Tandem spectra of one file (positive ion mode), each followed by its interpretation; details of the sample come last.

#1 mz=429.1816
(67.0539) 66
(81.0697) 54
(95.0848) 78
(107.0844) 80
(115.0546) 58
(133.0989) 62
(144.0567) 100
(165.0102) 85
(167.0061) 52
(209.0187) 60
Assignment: Fragments with one fitting formula: 115.0546 C9H7+, 81.0697 C6H9+. RT = 195 s

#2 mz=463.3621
(57.0346) 65 C3H5O+
(57.0711) 100 C4H9+
(59.0500) 30 C3H7O+
(69.0337) 34 C4H5O+
(71.0868) 41 C5H11+
(73.0282) 29 C3H5O2+
(75.0459) 18
(85.1022) 17 C6H13+
(87.0446) 13 C4H7O2+
(97.0298) 70 C5H5O2+
Assignment: C25H51O7+; most likely C25H50O7 as [M+H]+. No structure assigned. RT = 207 s.
Candidates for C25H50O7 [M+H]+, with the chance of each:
- sacrotride A, CCCCCCC(C)CCCCCCCCCOCC(O)COC1C(O)C(O)C(O)C1O 0.20
- CC(C)CCCCCCCCCCCCCCOCC(O)COC1C(O)C(O)C(O)C1O 0.09
- CCCCCCCCCCCCCCCCCOCC(O)COC1C(O)C(O)C(O)C1O (in silico) 0.03
- not listed 0.68

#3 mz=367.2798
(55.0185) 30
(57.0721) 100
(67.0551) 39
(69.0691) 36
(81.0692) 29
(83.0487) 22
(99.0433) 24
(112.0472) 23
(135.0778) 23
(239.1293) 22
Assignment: Fragments with one fitting formula: 69.0691 C5H9+, 67.0551 C5H7+, 55.0185 C3H3O+. RT = 222 s

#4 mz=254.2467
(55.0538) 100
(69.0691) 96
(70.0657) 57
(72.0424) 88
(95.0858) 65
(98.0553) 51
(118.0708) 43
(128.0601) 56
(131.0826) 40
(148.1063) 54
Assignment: Ion formula probably C16H32NO+. Some main peaks are unassigned, so the spectrum may be mixed. RT = 228 s

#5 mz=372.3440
(55.0539) 23 C4H7+
(57.0688) 100 C4H9+
(67.0541) 20 C5H7+
(69.0697) 18 C5H9+
(71.0850) 15 C5H11+
(74.0593) 61 C3H8NO+
(92.0693) 53 C3H10NO2+
(95.0840) 15 C7H11+
(109.0989) 15
(354.3298) 15
Assignment: Ion formula probably C22H46NO3+. RT = 238 s

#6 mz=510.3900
(57.0692) 31 C4H9+
(60.0812) 13 C3H10N+
(71.0823) 10
(73.0280) 42 C3H5O2+
(86.0962) 31 C5H12N+
(87.0423) 10
(89.0596) 47
(104.1067) 100 C5H14NO+
(124.9994) 30 C2H6O4P+
(184.0710) 16
Assignment: Likely the lipid LPC O-18:0 (C26H56NO6P, [M+H]+). RT = 239 s

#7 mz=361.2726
(55.0169) 50 C3H3O+
(55.0545) 87 C4H7+
(69.0689) 62 C5H9+
(71.0868) 31 C5H11+
(81.0709) 97 C6H9+
(95.0850) 28 C7H11+
(105.0683) 32 C8H9+
(109.0647) 25 C7H9O+
(119.0844) 31 C9H11+
(137.0620) 100
Assignment: Ion formula probably C23H37O3+. RT = 249 s

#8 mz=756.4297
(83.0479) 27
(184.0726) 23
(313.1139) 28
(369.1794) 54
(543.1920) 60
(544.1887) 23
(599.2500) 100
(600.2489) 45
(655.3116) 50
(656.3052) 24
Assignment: No confident match or formula. RT = 262 s

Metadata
Organism listed for the study: Marine sponges, algae and tunicates
Study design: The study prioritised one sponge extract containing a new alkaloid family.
Extract: n-BuOH partition of EtOH extract
Method: UPLC-QTOF MS/MS, Agilent 6545
Material: marine sponge n-BuOH extract
Project: Marine Specimens Lab
